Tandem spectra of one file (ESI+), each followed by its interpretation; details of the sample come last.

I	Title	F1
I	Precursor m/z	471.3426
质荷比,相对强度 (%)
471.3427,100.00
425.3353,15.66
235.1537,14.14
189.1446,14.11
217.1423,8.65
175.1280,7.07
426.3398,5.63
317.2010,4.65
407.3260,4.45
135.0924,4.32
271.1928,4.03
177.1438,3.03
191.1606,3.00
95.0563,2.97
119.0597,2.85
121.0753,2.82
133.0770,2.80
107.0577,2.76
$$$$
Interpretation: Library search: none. No formula scored well. Neutral losses: CH2O2 to 425.3353, CH2O2 + H2O to 407.3260. Eluted at 5.1 min.

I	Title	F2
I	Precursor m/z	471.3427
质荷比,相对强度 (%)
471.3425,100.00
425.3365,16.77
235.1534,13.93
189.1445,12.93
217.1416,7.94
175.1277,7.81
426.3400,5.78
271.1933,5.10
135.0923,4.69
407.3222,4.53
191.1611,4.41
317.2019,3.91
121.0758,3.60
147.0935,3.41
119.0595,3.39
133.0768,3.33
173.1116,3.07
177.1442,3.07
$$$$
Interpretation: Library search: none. No formula scored well. Neutral losses: CH2O2 to 425.3365. Low-mass fragments fit 121.0758 C7H9N2+. Eluted at 5.2 min.

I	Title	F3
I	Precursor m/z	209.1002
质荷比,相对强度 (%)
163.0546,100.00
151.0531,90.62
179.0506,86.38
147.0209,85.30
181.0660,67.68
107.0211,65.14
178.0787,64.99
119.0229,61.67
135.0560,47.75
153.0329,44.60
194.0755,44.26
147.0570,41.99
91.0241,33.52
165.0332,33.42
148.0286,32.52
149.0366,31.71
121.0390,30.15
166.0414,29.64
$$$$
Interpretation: Ion formula probably C12H17OS+. The call may need more than this one scan. Some main peaks are unassigned, so the spectrum may be mixed. Eluted at 5.2 min.

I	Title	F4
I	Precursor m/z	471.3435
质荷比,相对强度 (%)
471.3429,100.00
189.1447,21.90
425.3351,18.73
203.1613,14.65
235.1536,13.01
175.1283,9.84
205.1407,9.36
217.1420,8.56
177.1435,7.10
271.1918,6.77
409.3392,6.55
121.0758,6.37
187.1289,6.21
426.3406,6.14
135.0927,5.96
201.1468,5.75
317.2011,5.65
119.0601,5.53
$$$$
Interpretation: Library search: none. No formula scored well. Low-mass fragments fit 121.0758 C7H9N2+, 119.0601 C7H7N2+. Eluted at 5.2 min.

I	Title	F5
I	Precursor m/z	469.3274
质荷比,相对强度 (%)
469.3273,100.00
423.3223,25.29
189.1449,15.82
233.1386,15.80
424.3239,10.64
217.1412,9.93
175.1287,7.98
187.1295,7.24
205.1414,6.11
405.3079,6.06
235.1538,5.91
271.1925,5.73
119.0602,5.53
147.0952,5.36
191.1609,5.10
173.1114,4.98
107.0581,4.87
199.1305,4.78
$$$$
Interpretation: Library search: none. No formula scored well. Low-mass fragments fit 119.0602 C7H7N2+. Eluted at 5.3 min.

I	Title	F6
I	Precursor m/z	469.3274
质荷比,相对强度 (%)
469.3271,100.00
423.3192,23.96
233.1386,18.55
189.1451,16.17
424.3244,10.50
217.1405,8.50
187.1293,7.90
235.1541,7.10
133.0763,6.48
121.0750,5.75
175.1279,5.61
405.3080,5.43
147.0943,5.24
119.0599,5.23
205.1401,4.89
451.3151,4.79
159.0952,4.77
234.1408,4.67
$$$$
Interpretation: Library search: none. No formula scored well. Neutral losses: H2O to 451.3151. Low-mass fragments fit 133.0763 C8H9N2+, 119.0599 C7H7N2+. Eluted at 5.4 min.

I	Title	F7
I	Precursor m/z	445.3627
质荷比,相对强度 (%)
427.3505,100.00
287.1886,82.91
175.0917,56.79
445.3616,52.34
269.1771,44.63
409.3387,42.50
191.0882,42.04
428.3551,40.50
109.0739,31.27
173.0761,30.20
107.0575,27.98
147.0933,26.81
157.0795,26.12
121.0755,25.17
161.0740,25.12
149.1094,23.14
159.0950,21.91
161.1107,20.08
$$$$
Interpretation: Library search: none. No formula scored well. Neutral losses: H2O to 427.3505. Eluted at 5.5 min.

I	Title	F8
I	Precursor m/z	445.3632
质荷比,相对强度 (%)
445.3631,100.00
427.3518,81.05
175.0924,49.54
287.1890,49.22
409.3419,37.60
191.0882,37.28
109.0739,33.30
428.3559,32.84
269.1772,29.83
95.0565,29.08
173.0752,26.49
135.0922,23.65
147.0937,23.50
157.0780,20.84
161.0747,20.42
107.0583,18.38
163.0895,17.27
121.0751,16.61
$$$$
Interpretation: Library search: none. No formula scored well. Neutral losses: H2O to 427.3518, 2 H2O to 409.3419. Eluted at 5.5 min.

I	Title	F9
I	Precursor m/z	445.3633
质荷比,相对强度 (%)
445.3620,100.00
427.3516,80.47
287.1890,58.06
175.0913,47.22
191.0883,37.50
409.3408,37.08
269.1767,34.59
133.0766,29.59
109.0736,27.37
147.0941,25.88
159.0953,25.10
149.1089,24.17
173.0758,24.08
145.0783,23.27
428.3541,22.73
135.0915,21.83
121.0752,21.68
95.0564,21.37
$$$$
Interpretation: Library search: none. No formula scored well. Neutral losses: H2O to 427.3516, 2 H2O to 409.3408. Low-mass fragments fit 135.0915 C8H11N2+. Eluted at 5.5 min.

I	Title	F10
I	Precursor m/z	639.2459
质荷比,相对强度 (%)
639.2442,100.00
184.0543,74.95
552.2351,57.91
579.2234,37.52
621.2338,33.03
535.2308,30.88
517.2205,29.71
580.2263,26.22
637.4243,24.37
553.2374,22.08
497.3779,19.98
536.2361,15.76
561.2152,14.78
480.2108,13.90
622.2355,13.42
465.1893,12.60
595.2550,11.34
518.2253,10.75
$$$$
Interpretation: Likely formula C35H34N4O8 ([M+H]+, ion C35H35N4O8+). Eluted at 5.6 min.

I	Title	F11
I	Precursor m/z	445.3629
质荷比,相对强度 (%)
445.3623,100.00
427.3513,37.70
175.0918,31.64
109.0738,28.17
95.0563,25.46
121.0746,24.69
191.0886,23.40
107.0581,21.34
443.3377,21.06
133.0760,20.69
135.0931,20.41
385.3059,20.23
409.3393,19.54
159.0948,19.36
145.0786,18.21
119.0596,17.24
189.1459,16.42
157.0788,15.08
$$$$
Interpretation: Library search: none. No formula scored well. Neutral losses: H2O to 427.3513. Low-mass fragments fit 133.0760 C8H9N2+. Eluted at 5.6 min.

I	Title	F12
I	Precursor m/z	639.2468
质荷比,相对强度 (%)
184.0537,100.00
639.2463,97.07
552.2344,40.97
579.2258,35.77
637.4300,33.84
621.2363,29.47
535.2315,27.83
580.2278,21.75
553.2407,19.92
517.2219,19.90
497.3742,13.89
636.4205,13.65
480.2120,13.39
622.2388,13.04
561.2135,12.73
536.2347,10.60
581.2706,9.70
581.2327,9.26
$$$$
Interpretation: Likely formula C35H34N4O8 ([M+H]+, ion C35H35N4O8+). Eluted at 5.6 min.

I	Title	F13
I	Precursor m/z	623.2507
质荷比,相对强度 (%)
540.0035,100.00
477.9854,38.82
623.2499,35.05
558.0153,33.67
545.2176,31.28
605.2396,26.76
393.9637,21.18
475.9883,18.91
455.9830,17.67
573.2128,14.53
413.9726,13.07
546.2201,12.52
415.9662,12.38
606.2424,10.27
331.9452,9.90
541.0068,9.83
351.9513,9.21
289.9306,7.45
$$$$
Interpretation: Ion formula probably C35H35N4O7+. A better scan would help confirm this. Eluted at 5.7 min.

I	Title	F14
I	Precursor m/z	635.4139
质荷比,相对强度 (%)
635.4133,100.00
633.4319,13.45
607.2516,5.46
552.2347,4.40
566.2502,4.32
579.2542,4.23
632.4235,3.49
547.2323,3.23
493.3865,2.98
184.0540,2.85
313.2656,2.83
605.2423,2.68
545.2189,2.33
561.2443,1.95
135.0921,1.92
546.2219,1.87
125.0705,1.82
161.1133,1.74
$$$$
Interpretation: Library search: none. No formula scored well. Low-mass fragments fit 135.0921 C8H11N2+, 125.0705 C6H9N2O+. Eluted at 5.7 min.

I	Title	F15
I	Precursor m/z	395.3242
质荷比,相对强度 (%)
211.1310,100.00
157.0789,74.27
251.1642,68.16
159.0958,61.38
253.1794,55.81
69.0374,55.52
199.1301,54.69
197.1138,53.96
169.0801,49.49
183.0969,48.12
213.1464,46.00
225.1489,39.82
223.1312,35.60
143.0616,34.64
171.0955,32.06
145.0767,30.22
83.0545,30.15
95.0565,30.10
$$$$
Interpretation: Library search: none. No formula scored well. Eluted at 5.9 min.

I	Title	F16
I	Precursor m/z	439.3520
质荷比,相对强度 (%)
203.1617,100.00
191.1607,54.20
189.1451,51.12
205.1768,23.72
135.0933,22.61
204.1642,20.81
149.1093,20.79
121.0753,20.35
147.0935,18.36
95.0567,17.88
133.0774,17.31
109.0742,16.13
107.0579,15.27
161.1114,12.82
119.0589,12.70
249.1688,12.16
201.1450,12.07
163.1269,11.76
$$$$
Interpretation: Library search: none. No formula scored well. Eluted at 5.9 min.

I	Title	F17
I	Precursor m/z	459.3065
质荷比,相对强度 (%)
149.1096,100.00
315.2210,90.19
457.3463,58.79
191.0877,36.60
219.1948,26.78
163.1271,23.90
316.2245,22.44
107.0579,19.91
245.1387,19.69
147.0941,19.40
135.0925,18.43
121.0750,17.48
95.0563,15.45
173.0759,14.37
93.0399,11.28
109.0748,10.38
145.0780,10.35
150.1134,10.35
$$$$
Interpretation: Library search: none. No formula scored well. Eluted at 6.0 min.

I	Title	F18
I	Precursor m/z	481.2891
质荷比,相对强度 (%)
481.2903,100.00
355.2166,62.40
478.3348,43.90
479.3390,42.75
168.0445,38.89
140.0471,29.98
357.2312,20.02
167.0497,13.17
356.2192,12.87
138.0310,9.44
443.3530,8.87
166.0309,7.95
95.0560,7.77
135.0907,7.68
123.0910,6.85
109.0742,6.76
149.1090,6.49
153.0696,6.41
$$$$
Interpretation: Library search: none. No formula scored well. Eluted at 6.0 min.

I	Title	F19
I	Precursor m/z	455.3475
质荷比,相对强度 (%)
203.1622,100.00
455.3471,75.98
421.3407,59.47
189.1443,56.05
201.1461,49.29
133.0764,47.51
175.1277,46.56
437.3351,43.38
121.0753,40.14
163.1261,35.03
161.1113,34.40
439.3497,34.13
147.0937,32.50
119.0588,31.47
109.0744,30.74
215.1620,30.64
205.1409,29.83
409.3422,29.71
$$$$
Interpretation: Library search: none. No formula scored well. Neutral losses: H2O to 437.3351, CH2O2 to 409.3422. Low-mass fragments fit 133.0764 C8H9N2+. Eluted at 6.1 min.

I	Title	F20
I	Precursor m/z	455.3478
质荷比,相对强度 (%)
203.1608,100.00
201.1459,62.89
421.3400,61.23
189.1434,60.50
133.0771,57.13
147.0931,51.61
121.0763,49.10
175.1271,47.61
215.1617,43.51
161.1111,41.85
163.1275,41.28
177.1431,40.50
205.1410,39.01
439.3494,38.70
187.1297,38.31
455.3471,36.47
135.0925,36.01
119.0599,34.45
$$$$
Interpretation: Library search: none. No formula scored well. Low-mass fragments fit 121.0763 C7H9N2+, 119.0599 C7H7N2+. Eluted at 6.1 min.

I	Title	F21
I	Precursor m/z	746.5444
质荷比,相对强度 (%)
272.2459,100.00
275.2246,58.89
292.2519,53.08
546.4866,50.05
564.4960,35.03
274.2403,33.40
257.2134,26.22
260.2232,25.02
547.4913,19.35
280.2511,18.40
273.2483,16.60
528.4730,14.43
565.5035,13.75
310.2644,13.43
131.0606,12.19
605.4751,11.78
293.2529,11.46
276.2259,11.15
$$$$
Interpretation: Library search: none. No formula scored well. Low-mass fragments fit 131.0606 C8H7N2+. Eluted at 6.3 min.

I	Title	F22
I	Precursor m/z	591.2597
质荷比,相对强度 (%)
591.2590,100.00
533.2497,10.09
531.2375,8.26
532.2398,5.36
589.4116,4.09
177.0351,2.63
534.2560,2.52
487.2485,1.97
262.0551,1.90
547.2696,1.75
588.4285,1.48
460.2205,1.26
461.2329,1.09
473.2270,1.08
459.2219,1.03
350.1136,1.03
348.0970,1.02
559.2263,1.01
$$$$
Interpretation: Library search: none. No formula scored well. Neutral losses: CO2 to 547.2696, C2H4O2 to 531.2375. Eluted at 6.4 min.

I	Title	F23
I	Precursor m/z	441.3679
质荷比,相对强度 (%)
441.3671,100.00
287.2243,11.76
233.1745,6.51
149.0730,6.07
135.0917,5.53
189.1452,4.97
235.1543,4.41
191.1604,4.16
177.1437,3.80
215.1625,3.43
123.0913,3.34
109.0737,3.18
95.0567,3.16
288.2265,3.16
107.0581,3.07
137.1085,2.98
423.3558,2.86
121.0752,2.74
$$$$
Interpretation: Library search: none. No formula scored well. Neutral losses: H2O to 423.3558. Low-mass fragments fit 135.0917 C8H11N2+, 123.0913 C7H11N2+. Eluted at 6.6 min.

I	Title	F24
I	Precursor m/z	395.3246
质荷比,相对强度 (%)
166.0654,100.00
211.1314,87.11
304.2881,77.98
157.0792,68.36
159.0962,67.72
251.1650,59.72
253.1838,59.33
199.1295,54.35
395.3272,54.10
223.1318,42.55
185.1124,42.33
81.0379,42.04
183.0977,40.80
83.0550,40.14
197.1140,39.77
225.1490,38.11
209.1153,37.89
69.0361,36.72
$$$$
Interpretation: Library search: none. No formula scored well. Low-mass fragments fit 166.0654 C12H8N+. Eluted at 6.6 min.

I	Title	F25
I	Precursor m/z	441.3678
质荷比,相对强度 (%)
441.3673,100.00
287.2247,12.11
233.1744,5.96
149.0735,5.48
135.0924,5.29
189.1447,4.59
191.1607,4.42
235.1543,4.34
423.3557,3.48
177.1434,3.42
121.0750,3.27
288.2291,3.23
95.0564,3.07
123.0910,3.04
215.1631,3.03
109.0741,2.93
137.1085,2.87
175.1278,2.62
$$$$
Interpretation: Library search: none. No formula scored well. Neutral losses: H2O to 423.3557. Eluted at 6.6 min.

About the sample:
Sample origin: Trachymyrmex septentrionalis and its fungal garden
Mass spectrometer: impact HD
Study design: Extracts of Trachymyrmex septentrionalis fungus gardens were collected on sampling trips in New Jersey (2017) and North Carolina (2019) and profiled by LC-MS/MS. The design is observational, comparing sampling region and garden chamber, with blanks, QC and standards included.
Run details: latitude and longitude as deposited: 35.86 N, 78.76 W; chamber: bottom; extract: dichloromethane:methanol 2:1; material: fungus garden
Title: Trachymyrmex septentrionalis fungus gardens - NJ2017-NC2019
